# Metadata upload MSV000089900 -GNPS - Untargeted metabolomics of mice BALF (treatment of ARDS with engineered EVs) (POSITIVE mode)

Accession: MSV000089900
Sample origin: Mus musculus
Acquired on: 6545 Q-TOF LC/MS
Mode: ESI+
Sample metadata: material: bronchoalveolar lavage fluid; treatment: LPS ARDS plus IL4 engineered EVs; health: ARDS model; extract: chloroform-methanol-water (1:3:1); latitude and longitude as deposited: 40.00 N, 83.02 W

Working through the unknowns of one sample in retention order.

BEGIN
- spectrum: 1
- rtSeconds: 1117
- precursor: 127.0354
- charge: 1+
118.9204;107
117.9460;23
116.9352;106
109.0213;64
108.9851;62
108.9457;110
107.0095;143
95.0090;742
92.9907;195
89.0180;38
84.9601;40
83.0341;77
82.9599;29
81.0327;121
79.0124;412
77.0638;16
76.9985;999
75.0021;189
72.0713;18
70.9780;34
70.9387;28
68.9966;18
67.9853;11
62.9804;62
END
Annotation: Likely magnesium adduct ion: MgC3H7N2O2+. Confidence 0.71.

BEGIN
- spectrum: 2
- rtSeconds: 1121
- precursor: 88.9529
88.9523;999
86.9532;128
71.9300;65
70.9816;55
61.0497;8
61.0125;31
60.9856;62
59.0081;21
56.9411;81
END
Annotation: Likely inorganic or metal-containing ion. Confidence 0.80.

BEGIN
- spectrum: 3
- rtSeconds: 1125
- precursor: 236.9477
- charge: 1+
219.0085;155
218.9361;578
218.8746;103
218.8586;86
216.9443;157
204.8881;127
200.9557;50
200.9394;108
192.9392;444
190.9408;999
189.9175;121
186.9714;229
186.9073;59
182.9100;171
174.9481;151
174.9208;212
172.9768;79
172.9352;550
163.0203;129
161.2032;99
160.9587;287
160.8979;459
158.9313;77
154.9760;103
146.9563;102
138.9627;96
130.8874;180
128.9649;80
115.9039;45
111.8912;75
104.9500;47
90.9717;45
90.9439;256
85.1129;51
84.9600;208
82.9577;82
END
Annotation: Likely formula C6H2Cl2N2O4 ([M+H]+, ion C6H3Cl2N2O4+). Much of the strong signal is not assigned to this ion.

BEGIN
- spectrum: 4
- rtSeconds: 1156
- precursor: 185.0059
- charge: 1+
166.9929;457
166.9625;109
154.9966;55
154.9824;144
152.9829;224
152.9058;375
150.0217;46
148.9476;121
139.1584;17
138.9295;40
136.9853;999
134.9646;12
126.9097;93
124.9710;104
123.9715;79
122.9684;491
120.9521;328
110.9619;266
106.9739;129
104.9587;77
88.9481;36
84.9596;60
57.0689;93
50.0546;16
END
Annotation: Likely inorganic or metal-containing ion. Confidence 0.80.

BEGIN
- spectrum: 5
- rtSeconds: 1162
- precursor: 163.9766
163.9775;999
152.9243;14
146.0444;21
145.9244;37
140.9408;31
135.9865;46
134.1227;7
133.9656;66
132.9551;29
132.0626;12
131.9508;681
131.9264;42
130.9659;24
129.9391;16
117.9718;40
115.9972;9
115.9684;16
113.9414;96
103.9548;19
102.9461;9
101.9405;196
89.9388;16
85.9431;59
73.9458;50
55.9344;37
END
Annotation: Likely inorganic or metal-containing ion. Confidence 0.80.

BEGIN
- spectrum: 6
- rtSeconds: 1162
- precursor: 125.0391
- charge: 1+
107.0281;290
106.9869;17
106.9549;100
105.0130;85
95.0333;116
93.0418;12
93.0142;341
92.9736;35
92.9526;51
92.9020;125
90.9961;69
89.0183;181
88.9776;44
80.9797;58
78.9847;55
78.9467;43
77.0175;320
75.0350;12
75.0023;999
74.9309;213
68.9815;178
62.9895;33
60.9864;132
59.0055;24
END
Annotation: Likely aluminium adduct ion: AlC2H10O4+. Confidence 0.68.

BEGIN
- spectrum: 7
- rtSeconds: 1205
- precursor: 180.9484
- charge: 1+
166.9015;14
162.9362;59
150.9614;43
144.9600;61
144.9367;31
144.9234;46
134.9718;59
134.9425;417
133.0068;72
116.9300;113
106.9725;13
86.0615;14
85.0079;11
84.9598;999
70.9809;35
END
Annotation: Likely inorganic or metal-containing ion. Confidence 0.80.

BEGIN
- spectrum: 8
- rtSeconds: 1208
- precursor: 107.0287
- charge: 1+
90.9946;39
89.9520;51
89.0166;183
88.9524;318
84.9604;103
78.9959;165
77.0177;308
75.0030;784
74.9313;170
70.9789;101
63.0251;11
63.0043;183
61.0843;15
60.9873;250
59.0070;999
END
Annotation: Neutral losses: CH2O to 77.0177, CH4O to 75.0030, C2H6O to 60.9873.

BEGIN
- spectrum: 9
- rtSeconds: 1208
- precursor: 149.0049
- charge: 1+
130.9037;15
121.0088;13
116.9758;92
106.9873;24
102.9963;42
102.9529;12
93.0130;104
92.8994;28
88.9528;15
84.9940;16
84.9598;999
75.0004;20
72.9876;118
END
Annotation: Likely inorganic or metal-containing ion. Confidence 0.80.

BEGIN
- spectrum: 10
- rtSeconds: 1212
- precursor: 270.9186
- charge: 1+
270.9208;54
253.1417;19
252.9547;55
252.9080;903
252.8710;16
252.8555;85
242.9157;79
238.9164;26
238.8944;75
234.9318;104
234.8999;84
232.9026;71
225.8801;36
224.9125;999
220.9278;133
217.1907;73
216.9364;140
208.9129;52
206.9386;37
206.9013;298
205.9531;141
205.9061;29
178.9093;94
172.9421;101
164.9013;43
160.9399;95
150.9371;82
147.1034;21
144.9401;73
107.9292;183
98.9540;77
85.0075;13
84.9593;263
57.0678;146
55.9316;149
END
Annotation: Likely inorganic or metal-containing ion. A better scan would help confirm this. Confidence 0.71.

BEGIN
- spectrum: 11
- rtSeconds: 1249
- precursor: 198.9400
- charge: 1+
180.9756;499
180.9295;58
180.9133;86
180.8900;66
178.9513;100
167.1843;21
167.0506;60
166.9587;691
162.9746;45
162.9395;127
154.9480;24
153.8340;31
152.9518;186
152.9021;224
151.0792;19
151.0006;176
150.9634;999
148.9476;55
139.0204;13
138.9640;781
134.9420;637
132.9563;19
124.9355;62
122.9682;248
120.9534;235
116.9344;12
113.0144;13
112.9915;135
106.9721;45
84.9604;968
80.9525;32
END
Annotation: Likely inorganic or metal-containing ion. Confidence 0.80.

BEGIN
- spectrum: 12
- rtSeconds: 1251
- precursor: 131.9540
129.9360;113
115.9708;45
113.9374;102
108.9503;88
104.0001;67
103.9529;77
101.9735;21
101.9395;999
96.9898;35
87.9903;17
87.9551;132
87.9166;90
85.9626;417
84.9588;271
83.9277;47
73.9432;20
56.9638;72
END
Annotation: Likely inorganic or metal-containing ion. Confidence 0.80.

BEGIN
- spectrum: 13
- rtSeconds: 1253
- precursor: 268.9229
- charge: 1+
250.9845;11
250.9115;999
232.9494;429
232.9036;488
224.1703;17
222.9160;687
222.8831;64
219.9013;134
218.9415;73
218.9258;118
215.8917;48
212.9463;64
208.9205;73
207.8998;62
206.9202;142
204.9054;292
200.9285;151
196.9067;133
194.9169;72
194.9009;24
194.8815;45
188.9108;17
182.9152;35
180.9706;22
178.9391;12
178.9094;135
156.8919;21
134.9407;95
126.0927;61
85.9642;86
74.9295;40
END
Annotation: Neutral losses: H2O to 250.9115, CH2O2 to 222.9160, CH2O2 + H2O to 204.9054.

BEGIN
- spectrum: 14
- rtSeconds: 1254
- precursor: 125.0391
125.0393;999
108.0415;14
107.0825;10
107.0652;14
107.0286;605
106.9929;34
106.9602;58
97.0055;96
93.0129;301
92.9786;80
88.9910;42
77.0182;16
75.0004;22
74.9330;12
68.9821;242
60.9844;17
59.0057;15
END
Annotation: Likely aluminium adduct ion: AlC2H10O4+. Confidence 0.56.

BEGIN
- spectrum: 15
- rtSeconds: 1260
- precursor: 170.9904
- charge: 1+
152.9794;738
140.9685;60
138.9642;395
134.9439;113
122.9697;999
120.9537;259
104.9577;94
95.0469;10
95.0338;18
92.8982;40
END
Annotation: Likely inorganic or metal-containing ion. Confidence 0.80.

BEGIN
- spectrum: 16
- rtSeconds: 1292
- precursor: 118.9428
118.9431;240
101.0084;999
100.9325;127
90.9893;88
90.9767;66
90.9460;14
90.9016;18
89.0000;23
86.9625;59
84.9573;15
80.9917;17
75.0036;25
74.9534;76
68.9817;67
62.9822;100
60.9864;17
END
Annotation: Likely inorganic or metal-containing ion. Confidence 0.80.
